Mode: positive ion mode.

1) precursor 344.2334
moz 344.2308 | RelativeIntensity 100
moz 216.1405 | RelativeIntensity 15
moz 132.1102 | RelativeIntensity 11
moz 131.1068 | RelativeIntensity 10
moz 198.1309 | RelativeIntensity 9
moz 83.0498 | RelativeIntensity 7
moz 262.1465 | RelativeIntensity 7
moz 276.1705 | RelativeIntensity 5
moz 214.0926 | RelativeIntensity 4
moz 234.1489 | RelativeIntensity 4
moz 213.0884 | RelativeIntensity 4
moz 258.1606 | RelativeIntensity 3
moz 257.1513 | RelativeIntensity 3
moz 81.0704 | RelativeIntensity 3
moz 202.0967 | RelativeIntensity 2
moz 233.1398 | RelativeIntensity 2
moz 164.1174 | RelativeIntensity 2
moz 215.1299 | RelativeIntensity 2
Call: Mass differences fit C5H8 to 276.1705. By mass alone: 131.1068 C7H15O2+, 83.0498 C5H7O+, 81.0704 C6H9+. RT = 6.4 min

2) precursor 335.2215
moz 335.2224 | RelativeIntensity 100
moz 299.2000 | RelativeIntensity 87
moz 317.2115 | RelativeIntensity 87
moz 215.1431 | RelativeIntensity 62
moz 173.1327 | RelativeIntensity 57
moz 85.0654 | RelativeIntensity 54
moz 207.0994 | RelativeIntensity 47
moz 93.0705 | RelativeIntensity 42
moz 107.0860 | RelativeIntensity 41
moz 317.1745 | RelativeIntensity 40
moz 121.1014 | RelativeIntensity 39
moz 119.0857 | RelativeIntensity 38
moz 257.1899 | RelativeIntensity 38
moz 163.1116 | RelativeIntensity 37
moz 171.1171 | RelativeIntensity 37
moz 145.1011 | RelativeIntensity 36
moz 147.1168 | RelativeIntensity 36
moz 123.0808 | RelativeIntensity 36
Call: Mass differences fit H2O to 317.2115. Main product ions: 317.2115 C20H29O3+, 215.1431 C15H19O+, 173.1327 C13H17+, 107.0860 C8H11+, 93.0705 C7H9+, 85.0654 C5H9O+. Composition C20H31O4+; not identified further. RT = 6.9 min

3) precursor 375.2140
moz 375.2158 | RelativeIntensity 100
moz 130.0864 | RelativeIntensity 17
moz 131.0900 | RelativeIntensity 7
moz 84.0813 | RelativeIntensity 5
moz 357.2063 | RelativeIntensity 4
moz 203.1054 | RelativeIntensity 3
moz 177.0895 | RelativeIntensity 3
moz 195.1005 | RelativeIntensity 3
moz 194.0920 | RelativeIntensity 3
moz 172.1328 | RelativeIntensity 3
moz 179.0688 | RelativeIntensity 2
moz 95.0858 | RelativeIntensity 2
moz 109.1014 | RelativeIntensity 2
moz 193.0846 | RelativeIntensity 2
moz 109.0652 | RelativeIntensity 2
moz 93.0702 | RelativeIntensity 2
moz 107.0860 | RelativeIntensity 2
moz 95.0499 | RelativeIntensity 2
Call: By mass alone: 130.0864 C6H12NO2+, 109.1014 C8H13+, 109.0652 C7H9O+, 107.0860 C8H11+, 95.0858 C7H11+, 95.0499 C6H7O+, 93.0702 C7H9+, 84.0813 C5H10N+. Commonly read as 84.0813 (lysine or pipecolate immonium), though other structures fit. RT = 6.8 min

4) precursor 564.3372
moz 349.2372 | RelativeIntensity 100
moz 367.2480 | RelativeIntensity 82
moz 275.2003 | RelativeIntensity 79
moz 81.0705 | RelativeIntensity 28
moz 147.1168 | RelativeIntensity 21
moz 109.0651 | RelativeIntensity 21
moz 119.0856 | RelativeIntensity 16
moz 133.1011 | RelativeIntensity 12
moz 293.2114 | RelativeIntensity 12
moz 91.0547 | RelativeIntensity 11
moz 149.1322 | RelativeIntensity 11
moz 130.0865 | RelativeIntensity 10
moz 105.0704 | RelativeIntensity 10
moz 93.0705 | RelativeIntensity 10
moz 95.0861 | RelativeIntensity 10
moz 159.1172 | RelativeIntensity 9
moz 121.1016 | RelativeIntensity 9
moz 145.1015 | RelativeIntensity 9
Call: Peaks explained: 367.2480 C21H35O5+, 147.1168 C11H15+, 133.1011 C10H13+, 119.0856 C9H11+, 109.0651 C7H9O+, 81.0705 C6H9+. Likely formula C27H46O11 ([M+NH4]+, ion C27H50NO11+). RT = 7.6 min

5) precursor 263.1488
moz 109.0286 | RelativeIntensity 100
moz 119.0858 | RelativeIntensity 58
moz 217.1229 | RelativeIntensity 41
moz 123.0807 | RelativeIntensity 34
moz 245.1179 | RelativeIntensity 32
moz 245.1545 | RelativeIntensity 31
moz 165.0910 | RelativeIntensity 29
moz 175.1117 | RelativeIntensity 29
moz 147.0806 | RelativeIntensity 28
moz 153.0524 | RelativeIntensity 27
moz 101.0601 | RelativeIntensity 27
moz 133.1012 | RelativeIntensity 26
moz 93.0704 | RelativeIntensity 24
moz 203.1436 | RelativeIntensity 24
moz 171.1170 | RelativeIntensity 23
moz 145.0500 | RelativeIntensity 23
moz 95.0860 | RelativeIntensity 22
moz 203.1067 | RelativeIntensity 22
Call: Peaks explained: 165.0910 C10H13O2+, 147.0806 C10H11O+, 123.0807 C8H11O+, 119.0858 C9H11+, 109.0286 C6H5O2+, 101.0601 C5H9O2+. Ion formula probably C12H23O6+. RT = 6.5 min

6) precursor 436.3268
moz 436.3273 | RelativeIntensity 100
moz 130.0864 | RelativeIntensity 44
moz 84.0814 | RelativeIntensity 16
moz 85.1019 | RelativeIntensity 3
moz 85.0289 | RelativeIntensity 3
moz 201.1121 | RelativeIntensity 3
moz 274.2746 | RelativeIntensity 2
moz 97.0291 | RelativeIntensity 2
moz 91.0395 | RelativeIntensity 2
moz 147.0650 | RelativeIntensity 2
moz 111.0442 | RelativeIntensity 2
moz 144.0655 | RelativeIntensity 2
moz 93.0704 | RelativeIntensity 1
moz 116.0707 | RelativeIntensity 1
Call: Candidate ion formulas, none certain: C22H46NO7+, score 0.81. Under C22H46NO7+: assigned ions: 201.1121 C10H17O4+, 85.1019 C6H13+, 85.0289 C4H5O2+. RT = 7.3 min

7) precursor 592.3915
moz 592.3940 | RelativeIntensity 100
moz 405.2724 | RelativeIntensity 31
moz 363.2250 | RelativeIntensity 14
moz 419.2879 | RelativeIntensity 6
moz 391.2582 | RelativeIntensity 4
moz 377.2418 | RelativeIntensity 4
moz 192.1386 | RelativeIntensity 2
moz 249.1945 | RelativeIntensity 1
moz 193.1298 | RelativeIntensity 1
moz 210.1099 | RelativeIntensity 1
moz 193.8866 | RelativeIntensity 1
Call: Ion formula probably C30H55N3NaO7+. Another ion of the same compound would help confirm this. RT = 7.6 min

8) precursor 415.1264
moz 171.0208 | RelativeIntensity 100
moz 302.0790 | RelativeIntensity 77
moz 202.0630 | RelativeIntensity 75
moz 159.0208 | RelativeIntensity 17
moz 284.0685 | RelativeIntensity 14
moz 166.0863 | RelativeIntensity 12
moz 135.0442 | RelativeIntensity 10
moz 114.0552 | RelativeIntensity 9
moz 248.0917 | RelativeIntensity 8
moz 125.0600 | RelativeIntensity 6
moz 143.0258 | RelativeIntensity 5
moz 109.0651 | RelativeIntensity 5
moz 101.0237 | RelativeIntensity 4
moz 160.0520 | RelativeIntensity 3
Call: By mass alone: 125.0600 C7H9O2+, 114.0552 C5H8NO2+, 109.0651 C7H9O+. Candidate ion formulas, none certain: C18H24ClN2O7+, score 0.15. RT = 6.6 min

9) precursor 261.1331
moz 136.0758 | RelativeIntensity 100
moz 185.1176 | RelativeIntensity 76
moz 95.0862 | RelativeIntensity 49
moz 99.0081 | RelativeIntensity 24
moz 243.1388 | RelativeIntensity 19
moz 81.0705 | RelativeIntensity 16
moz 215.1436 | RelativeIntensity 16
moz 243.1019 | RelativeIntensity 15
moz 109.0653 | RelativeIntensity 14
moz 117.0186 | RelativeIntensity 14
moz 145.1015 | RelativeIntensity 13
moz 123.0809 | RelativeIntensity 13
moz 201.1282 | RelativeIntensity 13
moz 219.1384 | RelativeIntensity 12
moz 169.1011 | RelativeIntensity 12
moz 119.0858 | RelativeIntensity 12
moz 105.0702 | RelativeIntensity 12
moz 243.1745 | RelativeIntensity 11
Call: Mass differences fit C6H12O6 to 81.0705. Ion formula probably C12H21O6+. The call may need more than this one scan. RT = 6.6 min

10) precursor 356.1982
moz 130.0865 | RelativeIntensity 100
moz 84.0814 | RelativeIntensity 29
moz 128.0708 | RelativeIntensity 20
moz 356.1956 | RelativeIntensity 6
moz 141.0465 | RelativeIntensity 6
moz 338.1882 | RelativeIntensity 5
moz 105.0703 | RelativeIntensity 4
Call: Main product ions: 338.1882 C19H29ClNO2+, 141.0465 C8H10Cl+, 130.0865 C6H12NO2+, 128.0708 C6H10NO2+, 84.0814 C5H10N+. Likely formula C19H30ClNO3 ([M+H]+, ion C19H31ClNO3+). Likely class: Carboxylic acids and derivatives. RT = 6.7 min

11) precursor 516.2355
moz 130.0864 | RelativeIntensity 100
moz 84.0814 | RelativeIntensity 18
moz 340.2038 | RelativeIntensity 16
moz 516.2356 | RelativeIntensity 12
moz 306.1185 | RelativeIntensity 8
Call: Mass differences fit C6H8O6 to 340.2038. Candidate ion formulas, none certain: C24H39NO9P+, score 0.84. The first would be C24H38NO9P as [M+H]+. Under C24H39NO9P+: fragment formulas: 340.2038 C18H31NO3P+, 130.0864 C6H12NO2+, 84.0814 C5H10N+. RT = 7.4 min

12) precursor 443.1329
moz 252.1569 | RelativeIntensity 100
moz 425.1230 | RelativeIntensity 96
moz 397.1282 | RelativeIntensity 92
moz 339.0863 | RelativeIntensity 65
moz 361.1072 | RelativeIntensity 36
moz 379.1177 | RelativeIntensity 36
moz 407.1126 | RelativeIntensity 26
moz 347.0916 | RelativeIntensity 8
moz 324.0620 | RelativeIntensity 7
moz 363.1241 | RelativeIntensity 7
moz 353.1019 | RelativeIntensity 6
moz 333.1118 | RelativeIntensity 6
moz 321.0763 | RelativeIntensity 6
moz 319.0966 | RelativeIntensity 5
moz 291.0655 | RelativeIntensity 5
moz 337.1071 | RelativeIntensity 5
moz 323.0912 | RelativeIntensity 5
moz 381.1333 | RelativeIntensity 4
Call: Mass differences fit H2O to 425.1230, 2 H2O to 407.1126, CH2O2 to 397.1282, CH2O2 + H2O to 379.1177. Peaks explained: 425.1230 C23H21O8+, 397.1282 C22H21O7+, 339.0863 C19H15O6+. Likely formula C23H22O9 ([M+H]+, ion C23H23O9+). RT = 7.5 min

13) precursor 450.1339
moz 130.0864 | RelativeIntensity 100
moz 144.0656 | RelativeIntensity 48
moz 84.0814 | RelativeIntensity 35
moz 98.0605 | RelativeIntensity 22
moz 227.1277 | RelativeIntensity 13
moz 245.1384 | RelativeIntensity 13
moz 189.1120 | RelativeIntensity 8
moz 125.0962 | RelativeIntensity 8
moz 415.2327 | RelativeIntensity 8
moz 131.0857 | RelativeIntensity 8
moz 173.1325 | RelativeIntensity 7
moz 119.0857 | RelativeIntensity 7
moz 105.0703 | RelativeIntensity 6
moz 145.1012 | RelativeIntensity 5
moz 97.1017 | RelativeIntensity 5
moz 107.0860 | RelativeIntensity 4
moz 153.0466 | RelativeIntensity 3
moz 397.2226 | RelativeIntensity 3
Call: By mass alone: 173.1325 C13H17+, 144.0656 C6H10NO3+, 131.0857 C10H11+, 130.0864 C6H12NO2+, 125.0962 C8H13O+, 119.0857 C9H11+, 98.0605 C5H8NO+, 84.0814 C5H10N+. Commonly read as 84.0814 (lysine or pipecolate immonium), though other structures fit. Candidate ion formulas, none certain: C20H24N3O7S+, score 0.13. RT = 7.5 min

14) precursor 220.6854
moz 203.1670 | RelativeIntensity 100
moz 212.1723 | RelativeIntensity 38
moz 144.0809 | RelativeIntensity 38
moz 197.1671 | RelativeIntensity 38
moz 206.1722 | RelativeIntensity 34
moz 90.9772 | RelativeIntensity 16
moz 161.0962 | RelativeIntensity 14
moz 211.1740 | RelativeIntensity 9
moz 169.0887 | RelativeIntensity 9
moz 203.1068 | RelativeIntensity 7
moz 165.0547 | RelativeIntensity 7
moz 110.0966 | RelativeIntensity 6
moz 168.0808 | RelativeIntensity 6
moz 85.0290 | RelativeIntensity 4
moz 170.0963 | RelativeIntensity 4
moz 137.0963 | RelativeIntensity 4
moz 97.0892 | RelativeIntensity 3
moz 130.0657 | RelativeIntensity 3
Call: No confident match or formula. RT = 6.3 min

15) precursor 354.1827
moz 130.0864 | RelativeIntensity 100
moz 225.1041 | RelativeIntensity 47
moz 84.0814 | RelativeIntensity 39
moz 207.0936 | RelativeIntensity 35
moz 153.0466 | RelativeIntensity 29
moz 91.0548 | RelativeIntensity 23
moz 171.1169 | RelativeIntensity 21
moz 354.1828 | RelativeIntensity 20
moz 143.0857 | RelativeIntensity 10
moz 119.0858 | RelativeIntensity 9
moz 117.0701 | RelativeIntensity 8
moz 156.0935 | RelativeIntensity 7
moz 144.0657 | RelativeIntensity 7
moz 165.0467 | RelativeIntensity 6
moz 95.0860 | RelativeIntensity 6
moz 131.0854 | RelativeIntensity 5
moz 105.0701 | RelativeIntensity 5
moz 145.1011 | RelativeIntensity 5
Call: By mass alone: 171.1169 C13H15+, 144.0657 C6H10NO3+, 143.0857 C11H11+, 130.0864 C6H12NO2+, 119.0858 C9H11+, 117.0701 C9H9+, 91.0548 C7H7+, 84.0814 C5H10N+. Commonly read as 91.0548 (benzyl or tropylium), 84.0814 (lysine or pipecolate immonium), though other structures fit. Candidate ion formulas, none certain: C18H29NO4P+, score 0.23. RT = 7.3 min

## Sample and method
Source given for the study: environmental samples
Instrument: Q Exactive
Preparation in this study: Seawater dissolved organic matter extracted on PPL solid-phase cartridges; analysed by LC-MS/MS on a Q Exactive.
Sample: setting: coastal survey (MBHUI); extract: PPL solid phase extraction; material: seawater dissolved organic matter (PPL extract)
Study: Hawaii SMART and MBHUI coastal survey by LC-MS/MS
Keywords: DOM, Hawaii, Non-targeted LC-MS/MS
